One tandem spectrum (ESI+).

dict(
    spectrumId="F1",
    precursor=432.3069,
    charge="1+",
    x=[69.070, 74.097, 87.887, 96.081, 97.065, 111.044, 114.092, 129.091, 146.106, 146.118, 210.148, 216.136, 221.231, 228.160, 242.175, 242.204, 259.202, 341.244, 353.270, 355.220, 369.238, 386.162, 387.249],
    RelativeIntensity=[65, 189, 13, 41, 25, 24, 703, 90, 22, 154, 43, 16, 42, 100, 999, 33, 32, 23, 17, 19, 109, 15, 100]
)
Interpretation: Tentative composition C21H42N3O6+. Estimated probability 0.58. tR 4.8 min.
Fragment ions: 69.070: C5H9+ | 74.097: C4H12N+ | 96.081: C6H10N+ | 114.092: C6H12NO+ | 129.091: C7H13O2+ | 146.118: C7H16NO2+ | 228.160: C12H22NO3+ | 242.175: C13H24NO3+ | 369.238: C19H33N2O5+ (C2H9NO lost) | 387.249: C19H35N2O6+ (C2H7N lost)

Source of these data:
Source given for the study: environmental samples
MS platform: Q Exactive
Material: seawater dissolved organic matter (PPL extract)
Setting: shipboard incubation experiment
Method: LC-MS/MS positive mode, Q Exactive
Data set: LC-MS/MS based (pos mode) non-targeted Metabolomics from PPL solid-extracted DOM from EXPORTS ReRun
